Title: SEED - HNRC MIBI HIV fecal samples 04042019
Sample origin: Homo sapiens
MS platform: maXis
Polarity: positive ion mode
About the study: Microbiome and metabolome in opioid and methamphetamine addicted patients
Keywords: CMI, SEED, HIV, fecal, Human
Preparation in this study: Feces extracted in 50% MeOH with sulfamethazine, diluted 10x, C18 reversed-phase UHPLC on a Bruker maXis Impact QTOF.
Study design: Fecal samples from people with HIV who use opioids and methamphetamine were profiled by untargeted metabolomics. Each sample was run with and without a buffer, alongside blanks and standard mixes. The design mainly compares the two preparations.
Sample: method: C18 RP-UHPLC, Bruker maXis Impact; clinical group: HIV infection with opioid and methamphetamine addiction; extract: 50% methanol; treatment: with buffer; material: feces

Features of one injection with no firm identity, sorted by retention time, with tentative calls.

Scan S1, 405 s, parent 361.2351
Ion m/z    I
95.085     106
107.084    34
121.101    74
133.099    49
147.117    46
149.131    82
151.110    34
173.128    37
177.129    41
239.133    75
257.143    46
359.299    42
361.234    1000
Tentative composition C20H34NaO4+. This scan alone may not settle the call. (p = 0.72)

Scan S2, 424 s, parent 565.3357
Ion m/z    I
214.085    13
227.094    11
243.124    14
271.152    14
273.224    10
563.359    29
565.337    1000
Tentative composition C29H50NaO9+. Another ion of the same compound would help confirm this.

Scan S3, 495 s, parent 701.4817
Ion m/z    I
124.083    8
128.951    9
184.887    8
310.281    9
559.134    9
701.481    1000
Tentative composition C36H70NaO11+. This scan alone may not settle the call.

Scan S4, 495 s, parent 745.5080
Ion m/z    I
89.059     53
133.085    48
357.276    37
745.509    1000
Tentative composition C40H73O12+. This scan alone may not settle the call. (p = 0.70)

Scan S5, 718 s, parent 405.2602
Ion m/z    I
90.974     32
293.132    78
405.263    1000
Tentative composition C22H38NaO5+. Class: Fatty Acyls. This scan alone may not settle the call. (p = 0.72).
Ranked candidates for C22H38O5 [M+Na]+: 20% 15(R)-15-methyl Prostaglandin F2-alpha methyl ester, CCCCCC(C)(O)C=CC1C(O)CC(O)C1CC=CCCCC(=O)OC; 80% other
